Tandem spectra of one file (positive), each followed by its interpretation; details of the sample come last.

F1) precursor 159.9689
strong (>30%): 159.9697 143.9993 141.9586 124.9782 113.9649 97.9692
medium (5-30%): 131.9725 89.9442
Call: Likely inorganic or metal-containing ion. Eluted at 85 s.

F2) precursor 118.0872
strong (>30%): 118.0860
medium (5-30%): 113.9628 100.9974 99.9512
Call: Ion formula C5H12NO2+; adduct and structure open. A better scan would help confirm this. Eluted at 85 s.

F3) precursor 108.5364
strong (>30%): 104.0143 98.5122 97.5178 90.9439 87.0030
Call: Likely inorganic or metal-containing ion. A better scan would help confirm this. Eluted at 86 s.

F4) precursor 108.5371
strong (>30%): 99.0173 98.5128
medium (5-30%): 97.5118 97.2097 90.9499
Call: Likely inorganic or metal-containing ion. A better scan would help confirm this. Eluted at 88 s.

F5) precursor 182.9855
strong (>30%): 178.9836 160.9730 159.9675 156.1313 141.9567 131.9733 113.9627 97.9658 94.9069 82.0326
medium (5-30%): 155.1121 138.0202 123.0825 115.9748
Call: Likely inorganic or metal-containing ion. A better scan would help confirm this. Eluted at 89 s.

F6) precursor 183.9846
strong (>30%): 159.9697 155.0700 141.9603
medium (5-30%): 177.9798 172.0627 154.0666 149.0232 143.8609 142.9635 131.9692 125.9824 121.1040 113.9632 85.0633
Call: Likely inorganic or metal-containing ion. A better scan would help confirm this. Eluted at 90 s.

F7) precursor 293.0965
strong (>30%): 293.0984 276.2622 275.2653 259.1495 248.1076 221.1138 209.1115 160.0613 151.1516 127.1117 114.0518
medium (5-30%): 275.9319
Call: [M+H]+ of C10H16N2O8; best candidate, uncertain: EDTA, O=C(O)CN(CCN(CC(=O)O)CC(=O)O)CC(=O)O. Eluted at 92 s.

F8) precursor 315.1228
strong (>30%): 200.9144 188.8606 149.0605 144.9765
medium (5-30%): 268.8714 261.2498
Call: Tentative composition C18H19O5+. Another ion of the same compound would help confirm this. Some main peaks are unassigned, so the spectrum may be mixed. Eluted at 92 s.

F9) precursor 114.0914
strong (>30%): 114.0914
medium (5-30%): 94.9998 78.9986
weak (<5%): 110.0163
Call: Ion formula C6H12NO+; adduct and structure open. Eluted at 95 s.

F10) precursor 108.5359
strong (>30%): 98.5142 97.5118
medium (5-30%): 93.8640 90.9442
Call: Likely inorganic or metal-containing ion. A better scan would help confirm this. Eluted at 96 s.

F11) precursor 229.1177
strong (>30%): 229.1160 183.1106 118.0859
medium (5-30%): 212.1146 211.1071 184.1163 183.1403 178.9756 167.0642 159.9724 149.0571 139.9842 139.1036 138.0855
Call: Ion formula C10H17N2O4+; adduct and structure open. A better scan would help confirm this. Eluted at 97 s.

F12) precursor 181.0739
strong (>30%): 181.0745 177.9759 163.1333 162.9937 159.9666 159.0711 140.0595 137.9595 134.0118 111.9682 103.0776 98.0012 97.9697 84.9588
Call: Likely inorganic or metal-containing ion. A better scan would help confirm this. Eluted at 105 s.

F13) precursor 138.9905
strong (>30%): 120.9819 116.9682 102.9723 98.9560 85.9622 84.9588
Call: Likely inorganic or metal-containing ion. Eluted at 105 s.

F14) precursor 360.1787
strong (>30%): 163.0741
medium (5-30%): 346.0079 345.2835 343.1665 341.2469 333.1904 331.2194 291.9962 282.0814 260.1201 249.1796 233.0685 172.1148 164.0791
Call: Tentative composition C20H26NO5+. A better scan would help confirm this. Some main peaks are unassigned, so the spectrum may be mixed. Eluted at 107 s.

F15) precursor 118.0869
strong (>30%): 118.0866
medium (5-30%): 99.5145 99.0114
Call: Tentative composition C5H12NO2+. A better scan would help confirm this. Eluted at 111 s.

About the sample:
Organism or sample type: Homo sapiens
Acquired on: maXis
Study design: Skin swabs from healthy volunteers were collected weekly over 9 weeks while beauty product use was stopped, then a set of common products was applied, then normal routines resumed. The study asks how personal care products change skin chemistry and how long their ingredients persist.
Run details: treatment: personal products resumed; material: skin swab, Armpit; time: week 9; clinical group: healthy; method: C18 positive ESI, maXis Q-TOF
Data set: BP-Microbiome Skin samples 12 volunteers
